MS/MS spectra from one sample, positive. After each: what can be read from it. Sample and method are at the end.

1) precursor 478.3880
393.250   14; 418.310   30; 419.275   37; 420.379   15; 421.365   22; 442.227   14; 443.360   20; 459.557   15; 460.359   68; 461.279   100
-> Tentative composition C29H52NO4+. Much of the strong signal is not assigned to this ion. Observed at 30.5 min.

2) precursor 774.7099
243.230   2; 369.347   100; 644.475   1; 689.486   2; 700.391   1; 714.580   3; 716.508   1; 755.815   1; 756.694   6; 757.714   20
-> Tentative composition C53H92NO2+. Much of the strong signal is not assigned to this ion. Observed at 30.4 min.

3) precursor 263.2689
104.992   19; 132.138   100 (C7H18NO+); 137.096   1; 146.154   2; 180.979   1; 217.122   1; 245.117   1; 245.152   2; 245.226   3
-> Tentative composition C14H35N2O2+. (p = 0.74). Observed at 29.8 min.

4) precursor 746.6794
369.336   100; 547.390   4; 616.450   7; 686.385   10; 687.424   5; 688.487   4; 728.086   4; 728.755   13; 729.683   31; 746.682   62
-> Tentative composition C51H88NO2+. A better scan would help confirm this. Observed at 29.6 min.

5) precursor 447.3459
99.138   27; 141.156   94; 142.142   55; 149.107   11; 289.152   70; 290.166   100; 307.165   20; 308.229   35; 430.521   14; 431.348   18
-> Tentative composition C28H47O4+. A better scan would help confirm this. Much of the strong signal is not assigned to this ion. Observed at 29.8 min.

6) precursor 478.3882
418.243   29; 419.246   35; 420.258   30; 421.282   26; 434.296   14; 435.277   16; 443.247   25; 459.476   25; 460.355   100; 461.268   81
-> Tentative composition C29H52NO4+. Much of the strong signal is not assigned to this ion. Observed at 29.9 min.

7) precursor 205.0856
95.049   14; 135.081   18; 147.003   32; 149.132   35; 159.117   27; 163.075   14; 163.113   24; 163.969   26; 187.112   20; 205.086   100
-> Tentative composition C12H13O3+. A better scan would help confirm this. Observed at 29.6 min.

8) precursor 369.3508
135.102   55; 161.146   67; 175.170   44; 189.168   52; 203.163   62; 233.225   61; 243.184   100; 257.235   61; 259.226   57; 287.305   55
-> Ion formula C27H45+; adduct and structure open. A better scan would help confirm this. Much of the strong signal is not assigned to this ion. Observed at 30.2 min.

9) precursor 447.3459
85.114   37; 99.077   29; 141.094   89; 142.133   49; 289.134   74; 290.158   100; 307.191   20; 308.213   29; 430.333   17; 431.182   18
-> Tentative composition C28H47O4+. Much of the strong signal is not assigned to this ion. Observed at 30.7 min.

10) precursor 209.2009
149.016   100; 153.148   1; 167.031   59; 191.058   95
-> Reads as siloxane background ion. A better scan would help confirm this. (p = 0.84). Observed at 30.6 min.

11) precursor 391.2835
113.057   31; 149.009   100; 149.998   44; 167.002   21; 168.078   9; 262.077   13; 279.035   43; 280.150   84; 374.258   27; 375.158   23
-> Tentative composition C24H39O4+. A better scan would help confirm this. Much of the strong signal is not assigned to this ion. Observed at 30.6 min.

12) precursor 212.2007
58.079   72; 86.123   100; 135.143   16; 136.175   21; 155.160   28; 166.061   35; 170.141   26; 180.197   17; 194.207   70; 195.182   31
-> Tentative composition C13H26NO+. A better scan would help confirm this. Much of the strong signal is not assigned to this ion. Observed at 30.8 min.

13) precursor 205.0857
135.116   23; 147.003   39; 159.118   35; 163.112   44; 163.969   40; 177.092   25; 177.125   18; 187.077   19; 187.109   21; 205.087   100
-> Tentative composition C12H13O3+. A better scan would help confirm this. Observed at 30.2 min.

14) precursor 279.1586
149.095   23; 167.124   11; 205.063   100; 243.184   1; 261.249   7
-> Ion formula C16H23O4+; adduct and structure open. A better scan would help confirm this. Much of the strong signal is not assigned to this ion. Observed at 30.1 min.

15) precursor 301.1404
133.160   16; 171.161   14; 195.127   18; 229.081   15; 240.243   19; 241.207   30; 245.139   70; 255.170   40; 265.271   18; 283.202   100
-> Ion formula C16H22NaO4+; adduct and structure open. Another ion of the same compound would help confirm this. Much of the strong signal is not assigned to this ion. Observed at 30.1 min.

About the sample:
Organism: Homo sapiens
Acquired on: LTQ Orbitrap Velos
Study design: Human hepatocarcinoma cells (Huh7) were infected with Ebola virus or mock-treated and sampled over a 0-72 h time course for lipidomics. The design compares infected cells with time-matched mock controls.
Time: 48 h
Method: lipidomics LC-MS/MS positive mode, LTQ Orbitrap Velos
Extract: chloroform/methanol lipid phase (MPLEx)
Treatment: Ebola virus infection
Material: hepatocarcinoma cell line cells
Data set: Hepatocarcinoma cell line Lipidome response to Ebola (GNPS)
